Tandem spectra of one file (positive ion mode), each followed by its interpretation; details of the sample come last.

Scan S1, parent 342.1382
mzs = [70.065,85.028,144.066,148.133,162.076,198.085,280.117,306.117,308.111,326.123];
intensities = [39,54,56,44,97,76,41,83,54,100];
assignment = ["C4H8N+","C4H5O2+","C6H10NO3+ (loss of C6H14O7)","C7H18NO2+ (loss of C5H6O8)","C6H12NO4+ (loss of C6H12O6)","","","C12H20NO8+ (loss of 2 H2O)","",""]
Call: Ion C12H24NO10+, likely [M+H]+ of C12H23NO10; structure open. Estimated probability 0.87. Elutes at 0.3 min.

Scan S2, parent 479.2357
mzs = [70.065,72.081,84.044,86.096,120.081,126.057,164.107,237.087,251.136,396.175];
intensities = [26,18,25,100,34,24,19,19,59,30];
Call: Low-mass fragments fit 120.081 C8H10N+, 86.096 C5H12N+, 84.044 C4H6NO+, 72.081 C4H10N+, 70.065 C4H8N+. No formula scored well. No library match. Elutes at 0.8 min.

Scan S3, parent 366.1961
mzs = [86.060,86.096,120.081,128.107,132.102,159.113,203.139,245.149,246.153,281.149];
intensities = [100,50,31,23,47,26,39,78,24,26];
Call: Low-mass fragments fit 120.081 C8H10N+, 86.096 C5H12N+, 86.060 C4H8NO+. No formula scored well. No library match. Elutes at 1.2 min.

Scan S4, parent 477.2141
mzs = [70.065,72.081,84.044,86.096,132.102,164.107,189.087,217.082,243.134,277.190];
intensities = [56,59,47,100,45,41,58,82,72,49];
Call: Low-mass fragments fit 86.096 C5H12N+, 84.044 C4H6NO+, 72.081 C4H10N+, 70.065 C4H8N+. No formula scored well. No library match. Elutes at 1.5 min.

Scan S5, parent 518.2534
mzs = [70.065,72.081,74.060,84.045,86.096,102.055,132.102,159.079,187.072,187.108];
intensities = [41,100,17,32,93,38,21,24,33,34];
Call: Low-mass fragments fit 102.055 C4H8NO2+, 86.096 C5H12N+, 84.045 C4H6NO+, 74.060 C3H8NO+, 72.081 C4H10N+, 70.065 C4H8N+. No formula scored well. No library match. Elutes at 1.5 min.

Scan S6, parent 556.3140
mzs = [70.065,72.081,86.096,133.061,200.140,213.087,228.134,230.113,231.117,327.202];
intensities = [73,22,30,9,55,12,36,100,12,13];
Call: Low-mass fragments fit 86.096 C5H12N+, 72.081 C4H10N+, 70.065 C4H8N+. No formula scored well. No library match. Elutes at 1.9 min.

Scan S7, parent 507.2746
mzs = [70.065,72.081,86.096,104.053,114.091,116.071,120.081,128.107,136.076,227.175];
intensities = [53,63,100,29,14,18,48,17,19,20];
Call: Low-mass fragments fit 120.081 C8H10N+, 116.071 C5H10NO2+, 86.096 C5H12N+, 72.081 C4H10N+, 70.065 C4H8N+. No formula scored well. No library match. Elutes at 2.0 min.

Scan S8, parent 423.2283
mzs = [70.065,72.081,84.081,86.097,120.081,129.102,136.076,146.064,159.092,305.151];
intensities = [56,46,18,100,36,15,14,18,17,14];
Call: Low-mass fragments fit 159.092 C10H11N2+, 120.081 C8H10N+, 86.097 C5H12N+, 84.081 C5H10N+, 72.081 C4H10N+, 70.065 C4H8N+. Formula candidates: C25H31N2O4+ (score 0.29, explains 87%). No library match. Elutes at 2.4 min.

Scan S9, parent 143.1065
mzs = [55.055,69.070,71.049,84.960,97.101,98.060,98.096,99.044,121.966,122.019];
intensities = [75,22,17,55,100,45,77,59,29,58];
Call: Losses from the precursor: CH2O2 to 97.101. Low-mass fragments fit 98.096 C6H12N+, 97.101 C7H13+, 71.049 C4H7O+, 69.070 C5H9+, 55.055 C4H7+. No formula scored well. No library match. Elutes at 2.8 min.

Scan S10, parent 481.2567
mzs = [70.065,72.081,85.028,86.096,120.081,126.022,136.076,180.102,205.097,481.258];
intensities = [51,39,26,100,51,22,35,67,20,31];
assignment = ["C4H8N+","C4H10N+","C4H5O2+","C5H12N+","C8H10N+","C2H8NO3S+","C8H10NO+","C10H14NO2+","C11H13N2O2+","C21H41N2O8S+ (precursor)"]
Call: Ion C21H41N2O8S+, likely [M+H]+ of C21H40N2O8S; structure open. A better scan would help confirm this. Estimated probability 0.84. Elutes at 2.9 min.
Ranked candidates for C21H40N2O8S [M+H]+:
C[N+](C)(C)CC(CC(=O)[O-])OC(=O)CCCCCCCCCCC(=O)NCCS(=O)(=O)O (in silico): 0.17
not listed: 0.83

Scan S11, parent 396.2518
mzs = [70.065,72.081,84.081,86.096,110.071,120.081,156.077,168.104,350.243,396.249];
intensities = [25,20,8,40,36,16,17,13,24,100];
assignment = ["C4H8N+","C4H10N+","C5H10N+","C5H12N+","C5H8N3+","C8H10N+","C6H10N3O2+","","C19H32N3O3+ (loss of CH2O2)","C20H34N3O5+ (precursor)"]
Call: Tentative composition C20H34N3O5+. A better scan would help confirm this. Estimated probability 0.66. Elutes at 3.0 min.

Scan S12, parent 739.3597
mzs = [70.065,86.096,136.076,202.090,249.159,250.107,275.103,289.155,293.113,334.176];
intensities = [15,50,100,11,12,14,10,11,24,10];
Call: Low-mass fragments fit 86.096 C5H12N+, 70.065 C4H8N+. No formula scored well. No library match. Elutes at 3.5 min.

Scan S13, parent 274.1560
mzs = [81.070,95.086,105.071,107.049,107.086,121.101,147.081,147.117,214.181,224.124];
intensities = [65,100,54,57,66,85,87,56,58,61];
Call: Low-mass fragments fit 147.117 C11H15+, 121.101 C9H13+, 107.086 C8H11+, 95.086 C7H11+, 81.070 C6H9+. No formula scored well. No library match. Elutes at 3.7 min.

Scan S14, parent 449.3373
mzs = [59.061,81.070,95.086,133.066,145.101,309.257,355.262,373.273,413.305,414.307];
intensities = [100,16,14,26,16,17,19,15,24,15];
assignment = ["C2H7N2+","C6H9+","C7H11+","","C11H13+","C23H33+ (loss of C3H12N2O4)","C24H35O2+ (loss of C2H10N2O2)","C24H37O3+ (loss of C2H8N2O)","",""]
Call: Tentative composition C26H45N2O4+. This ion alone may not settle the call. Estimated probability 0.64. Elutes at 4.8 min.

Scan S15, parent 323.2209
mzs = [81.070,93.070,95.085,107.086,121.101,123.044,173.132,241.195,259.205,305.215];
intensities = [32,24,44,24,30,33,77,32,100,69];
assignment = ["C6H9+","C7H9+","C7H11+","C8H11+","C9H13+","C7H7O2+","C13H17+ (loss of C6H14O4)","C18H25+ (loss of CH6O4)","C18H27O+ (loss of CH2O2 + H2O)",""]
Call: Ion C19H31O4+, likely [M+H]+ of C19H30O4; structure open. Estimated probability 0.79. Elutes at 5.0 min.

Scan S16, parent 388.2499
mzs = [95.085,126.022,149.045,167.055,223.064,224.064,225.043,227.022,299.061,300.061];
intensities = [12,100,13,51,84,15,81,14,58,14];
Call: Probably FA 18:2 amide of taurine, C20H37NO4S, as [M+H]+. Much of the strong signal is not assigned to this ion. Elutes at 5.4 min.

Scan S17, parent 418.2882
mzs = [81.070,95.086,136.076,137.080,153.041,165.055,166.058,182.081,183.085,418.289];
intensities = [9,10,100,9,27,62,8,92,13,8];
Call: Low-mass fragments fit 95.086 C7H11+, 81.070 C6H9+. No formula scored well. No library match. Elutes at 5.4 min.

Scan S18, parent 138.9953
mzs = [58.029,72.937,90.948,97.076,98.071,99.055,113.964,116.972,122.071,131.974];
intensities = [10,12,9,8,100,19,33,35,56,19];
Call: No formula scored well. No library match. Elutes at 5.7 min.

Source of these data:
Species: Mus musculus
Instrument: Q-Exactive
Preparation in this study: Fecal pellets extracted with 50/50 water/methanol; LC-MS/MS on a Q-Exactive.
Run details: extract: 50/50 water/methanol; treatment: room air control; setting: On counter; cage: 4; medium: high-fat diet; material: feces; time: collection 14; latitude and longitude as deposited: 32.84 N, 117.26 W; genotype: LDLR knockout; dose: 8 weeks
Dataset: Mouse Fecal Metabolites
